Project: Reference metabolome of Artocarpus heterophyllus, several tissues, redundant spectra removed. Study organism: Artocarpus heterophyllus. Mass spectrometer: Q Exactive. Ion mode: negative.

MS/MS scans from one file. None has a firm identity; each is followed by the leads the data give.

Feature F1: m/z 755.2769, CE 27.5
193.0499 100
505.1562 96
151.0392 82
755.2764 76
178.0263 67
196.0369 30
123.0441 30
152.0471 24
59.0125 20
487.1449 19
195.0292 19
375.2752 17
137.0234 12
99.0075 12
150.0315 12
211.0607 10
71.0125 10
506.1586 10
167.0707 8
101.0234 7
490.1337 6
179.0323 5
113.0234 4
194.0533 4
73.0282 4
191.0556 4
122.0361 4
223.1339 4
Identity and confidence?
Small ions: 152.0471 C6H6N3O2-, 150.0315 C6H4N3O2-.

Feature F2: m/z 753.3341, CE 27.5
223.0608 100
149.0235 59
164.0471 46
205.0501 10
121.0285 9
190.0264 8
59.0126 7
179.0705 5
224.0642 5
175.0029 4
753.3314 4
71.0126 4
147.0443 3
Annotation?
Unassigned.

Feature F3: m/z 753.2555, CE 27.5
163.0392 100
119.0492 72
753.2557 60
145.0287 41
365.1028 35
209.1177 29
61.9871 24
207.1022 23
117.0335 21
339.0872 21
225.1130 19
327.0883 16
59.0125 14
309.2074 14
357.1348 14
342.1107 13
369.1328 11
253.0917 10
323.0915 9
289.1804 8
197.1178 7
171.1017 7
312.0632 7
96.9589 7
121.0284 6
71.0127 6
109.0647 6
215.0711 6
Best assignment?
Fragment formulas: 365.1028 C21H17O6-, 339.0872 C19H15O6-, 225.1130 C12H17O4-, 207.1022 C12H15O3-. Ion formula C42H41O13-; adduct and structure open.

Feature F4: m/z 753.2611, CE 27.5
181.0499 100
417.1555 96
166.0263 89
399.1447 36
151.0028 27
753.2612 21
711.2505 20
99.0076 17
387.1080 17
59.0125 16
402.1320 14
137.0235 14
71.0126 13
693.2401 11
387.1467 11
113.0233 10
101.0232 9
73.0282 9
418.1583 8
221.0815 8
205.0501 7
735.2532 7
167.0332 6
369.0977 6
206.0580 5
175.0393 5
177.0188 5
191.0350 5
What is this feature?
Neutral losses: C2H2O to 711.2505, C2H4O2 to 693.2401. Small ions: 166.0263 C6H4N3O3-.

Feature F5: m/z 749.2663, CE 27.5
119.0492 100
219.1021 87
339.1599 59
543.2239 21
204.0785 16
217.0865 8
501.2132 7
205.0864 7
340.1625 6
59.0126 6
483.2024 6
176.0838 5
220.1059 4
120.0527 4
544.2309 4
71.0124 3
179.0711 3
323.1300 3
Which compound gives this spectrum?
Tentative composition C36H45O17-.

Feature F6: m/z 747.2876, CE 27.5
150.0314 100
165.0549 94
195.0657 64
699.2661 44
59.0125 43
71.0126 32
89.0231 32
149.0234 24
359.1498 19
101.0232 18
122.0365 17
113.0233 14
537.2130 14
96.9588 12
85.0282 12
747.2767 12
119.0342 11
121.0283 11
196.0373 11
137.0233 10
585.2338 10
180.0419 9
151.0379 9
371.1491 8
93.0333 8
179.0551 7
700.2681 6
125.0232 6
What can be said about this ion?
Small ions: 150.0314 C6H4N3O2-, 122.0365 C5H4N3O-.

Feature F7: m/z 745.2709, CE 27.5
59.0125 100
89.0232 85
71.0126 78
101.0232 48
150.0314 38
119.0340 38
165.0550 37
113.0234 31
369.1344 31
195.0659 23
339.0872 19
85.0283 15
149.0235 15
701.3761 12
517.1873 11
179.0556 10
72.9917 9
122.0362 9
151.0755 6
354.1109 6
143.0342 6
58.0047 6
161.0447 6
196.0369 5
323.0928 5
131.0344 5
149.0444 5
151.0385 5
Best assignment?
Small ions: 150.0314 C6H4N3O2-, 122.0362 C5H4N3O-.

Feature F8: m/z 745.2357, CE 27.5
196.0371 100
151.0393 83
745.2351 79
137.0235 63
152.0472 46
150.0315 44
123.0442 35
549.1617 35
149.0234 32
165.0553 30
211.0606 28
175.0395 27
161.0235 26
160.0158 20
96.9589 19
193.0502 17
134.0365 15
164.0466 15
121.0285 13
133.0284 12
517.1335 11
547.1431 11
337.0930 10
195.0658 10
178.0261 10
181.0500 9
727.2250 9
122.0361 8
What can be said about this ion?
Tentative formulas, best first: C37H37N4O13- (91% of fragment height). Small ions: 152.0472 C6H6N3O2-, 150.0315 C6H4N3O2-, 122.0361 C5H4N3O-.

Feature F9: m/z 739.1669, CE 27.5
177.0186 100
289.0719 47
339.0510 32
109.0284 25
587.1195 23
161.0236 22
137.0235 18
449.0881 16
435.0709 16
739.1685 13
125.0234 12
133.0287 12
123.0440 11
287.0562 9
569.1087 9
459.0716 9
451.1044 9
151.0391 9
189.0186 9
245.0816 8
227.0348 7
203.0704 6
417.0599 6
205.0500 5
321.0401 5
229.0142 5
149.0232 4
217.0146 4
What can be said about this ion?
Ion formula C39H31O15-; adduct and structure open.

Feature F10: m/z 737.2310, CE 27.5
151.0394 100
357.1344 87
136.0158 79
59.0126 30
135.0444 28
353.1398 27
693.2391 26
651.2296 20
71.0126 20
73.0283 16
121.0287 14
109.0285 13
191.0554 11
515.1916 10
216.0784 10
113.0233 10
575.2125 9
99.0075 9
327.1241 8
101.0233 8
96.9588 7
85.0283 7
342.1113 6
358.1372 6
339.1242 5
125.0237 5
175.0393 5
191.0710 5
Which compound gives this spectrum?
Tentative formulas, best first: C35H37N4O14- (95% of fragment height).

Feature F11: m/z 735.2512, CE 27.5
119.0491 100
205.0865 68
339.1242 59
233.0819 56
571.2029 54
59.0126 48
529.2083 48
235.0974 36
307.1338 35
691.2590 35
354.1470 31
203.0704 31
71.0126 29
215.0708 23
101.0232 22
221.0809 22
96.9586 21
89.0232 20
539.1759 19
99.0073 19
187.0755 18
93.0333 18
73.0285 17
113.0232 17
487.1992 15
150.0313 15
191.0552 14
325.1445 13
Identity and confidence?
Ion formula C35H43O17-; adduct and structure open.

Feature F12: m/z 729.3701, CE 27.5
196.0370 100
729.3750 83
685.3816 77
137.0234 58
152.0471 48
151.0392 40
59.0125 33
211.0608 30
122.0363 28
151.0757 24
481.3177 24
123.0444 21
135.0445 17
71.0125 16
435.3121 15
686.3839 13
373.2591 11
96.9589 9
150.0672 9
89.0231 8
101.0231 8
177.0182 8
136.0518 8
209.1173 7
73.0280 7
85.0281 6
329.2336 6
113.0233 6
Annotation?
Neutral losses: CO2 to 685.3816. Small ions: 152.0471 C6H6N3O2-, 150.0672 C7H8N3O-, 122.0363 C5H4N3O-.

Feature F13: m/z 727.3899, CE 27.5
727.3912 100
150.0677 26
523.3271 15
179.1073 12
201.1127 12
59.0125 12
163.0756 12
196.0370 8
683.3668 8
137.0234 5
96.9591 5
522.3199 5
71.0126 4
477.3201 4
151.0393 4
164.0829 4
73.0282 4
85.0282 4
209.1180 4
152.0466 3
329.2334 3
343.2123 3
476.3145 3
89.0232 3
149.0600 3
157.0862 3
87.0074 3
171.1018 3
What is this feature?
Small ions: 164.0829 C8H10N3O-, 152.0466 C6H6N3O2-.

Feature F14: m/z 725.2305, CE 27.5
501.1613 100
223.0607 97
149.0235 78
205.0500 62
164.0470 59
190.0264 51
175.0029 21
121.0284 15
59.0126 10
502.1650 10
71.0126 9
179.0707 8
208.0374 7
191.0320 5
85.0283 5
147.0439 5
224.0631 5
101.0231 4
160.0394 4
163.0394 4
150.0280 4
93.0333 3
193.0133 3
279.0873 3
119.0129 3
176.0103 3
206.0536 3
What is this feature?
Tentative formulas, best first: C27H42N4O17P- (100% of fragment height).

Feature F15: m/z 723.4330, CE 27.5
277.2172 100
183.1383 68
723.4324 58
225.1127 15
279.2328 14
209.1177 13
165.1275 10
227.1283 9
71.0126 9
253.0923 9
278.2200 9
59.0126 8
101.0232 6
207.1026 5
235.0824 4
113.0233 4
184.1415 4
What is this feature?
Fragment formulas: 277.2172 C18H29O2-, 225.1127 C12H17O4-. Tentative composition C39H63O12-.
